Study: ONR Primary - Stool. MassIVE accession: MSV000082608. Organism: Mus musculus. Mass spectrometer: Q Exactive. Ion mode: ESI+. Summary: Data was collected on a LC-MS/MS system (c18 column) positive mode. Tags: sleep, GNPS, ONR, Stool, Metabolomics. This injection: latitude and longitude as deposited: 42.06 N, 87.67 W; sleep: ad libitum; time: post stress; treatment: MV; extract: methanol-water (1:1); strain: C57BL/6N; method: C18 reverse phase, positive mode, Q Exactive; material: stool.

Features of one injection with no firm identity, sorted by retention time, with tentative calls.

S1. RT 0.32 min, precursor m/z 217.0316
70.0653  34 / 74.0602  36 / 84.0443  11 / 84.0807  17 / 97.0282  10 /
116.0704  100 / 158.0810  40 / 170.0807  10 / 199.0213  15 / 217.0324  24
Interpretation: Neutral losses: H2O to 199.0213. No confident formula. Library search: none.

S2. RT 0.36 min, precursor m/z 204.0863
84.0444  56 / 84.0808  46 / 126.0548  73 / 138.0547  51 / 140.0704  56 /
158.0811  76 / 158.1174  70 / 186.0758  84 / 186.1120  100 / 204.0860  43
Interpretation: Composition C8H14NO5+; not identified further. (p = 1.00).
Peak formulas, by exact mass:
- 84.0444 C4H6NO+
- 84.0808 C5H10N+
- 126.0548 C6H8NO2+
- 138.0547 C7H8NO2+
- 140.0704 C7H10NO2+
- 158.0811 C7H12NO3+
- 186.0758 C8H12NO4+
- 204.0860 C8H14NO5+ (precursor)

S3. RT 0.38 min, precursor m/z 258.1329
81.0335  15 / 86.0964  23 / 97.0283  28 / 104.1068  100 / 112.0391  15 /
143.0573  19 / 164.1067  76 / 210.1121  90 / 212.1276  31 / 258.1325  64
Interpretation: Tentative composition C12H20NO5+. A better scan would help confirm this. (p = 0.72).
Peak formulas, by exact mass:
- 81.0335 C5H5O+
- 86.0964 C5H12N+
- 97.0283 C5H5O2+
- 104.1068 C5H14NO+
- 112.0391 C5H6NO2+
- 164.1067 C10H14NO+
- 210.1121 C11H16NO3+
- 212.1276 C11H18NO3+
- 258.1325 C12H20NO5+ (precursor)

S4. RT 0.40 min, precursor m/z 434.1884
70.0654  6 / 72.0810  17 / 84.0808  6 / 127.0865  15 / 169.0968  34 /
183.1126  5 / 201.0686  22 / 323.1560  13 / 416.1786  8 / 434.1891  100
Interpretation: Likely formula C17H31N5O4S2 ([M+H]+, ion C17H32N5O4S2+). Likely class: Carboxylic acids and derivatives. (p = 0.86).
Peak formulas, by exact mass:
- 70.0654 C4H8N+
- 72.0810 C4H10N+
- 84.0808 C5H10N+
- 127.0865 C6H11N2O+
- 169.0968 C8H13N2O2+
- 183.1126 C9H15N2O2+
- 201.0686 C8H13N2O2S+
- 323.1560 C12H27N4O2S2+
- 416.1786 C17H30N5O3S2+
- 434.1891 C17H32N5O4S2+ (precursor)

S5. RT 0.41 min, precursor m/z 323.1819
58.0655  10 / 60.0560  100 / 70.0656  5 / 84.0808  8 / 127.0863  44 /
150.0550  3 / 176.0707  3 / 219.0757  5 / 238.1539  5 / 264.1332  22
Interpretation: Tentative composition C14H23N6O3+. (p = 0.58).
Peak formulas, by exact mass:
- 58.0655 C3H8N+
- 70.0656 C4H8N+
- 84.0808 C5H10N+
- 127.0863 C6H11N2O+
- 219.0757 C11H11N2O3+
- 238.1539 C12H20N3O2+
- 264.1332 C13H18N3O3+

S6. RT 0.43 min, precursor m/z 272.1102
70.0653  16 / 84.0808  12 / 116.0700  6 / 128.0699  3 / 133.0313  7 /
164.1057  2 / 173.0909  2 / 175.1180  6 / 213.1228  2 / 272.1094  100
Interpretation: Small ions: 116.0700 C5H10NO2+, 84.0808 C5H10N+, 70.0653 C4H8N+. Commonly read as 84.0808 (lysine or pipecolate immonium), 70.0653 (proline immonium), though other structures fit. No confident formula. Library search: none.

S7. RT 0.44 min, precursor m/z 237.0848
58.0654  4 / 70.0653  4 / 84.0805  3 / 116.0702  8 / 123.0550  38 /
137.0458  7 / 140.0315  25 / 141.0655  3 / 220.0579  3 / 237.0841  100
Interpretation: Tentative composition C9H14N2NaO4+. (p = 0.74).
Peak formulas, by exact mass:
- 58.0654 C3H8N+
- 70.0653 C4H8N+
- 84.0805 C5H10N+
- 116.0702 C5H10NO2+
- 123.0550 C6H7N2O+
- 140.0315 C4H7NNaO3+
- 141.0655 C6H9N2O2+
- 220.0579 C9H11NNaO4+
- 237.0841 C9H14N2NaO4+ (precursor)

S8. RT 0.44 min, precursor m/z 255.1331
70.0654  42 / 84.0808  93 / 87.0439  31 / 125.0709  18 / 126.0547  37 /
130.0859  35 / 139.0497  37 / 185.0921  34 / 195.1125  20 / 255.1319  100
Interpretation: Neutral losses: C2H4O2 to 195.1125. Tentative formulas, best first: C12H19N2O4+ 0.90. Top candidate: [M+H]+ of C12H18N2O4. If C12H19N2O4+: peaks explained: 195.1125 C10H15N2O2+, 185.0921 C8H13N2O3+, 139.0497 C6H7N2O2+, 130.0859 C6H12NO2+, 126.0547 C6H8NO2+, 125.0709 C6H9N2O+, 87.0439 C4H7O2+, 84.0808 C5H10N+, 70.0654 C4H8N+. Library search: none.
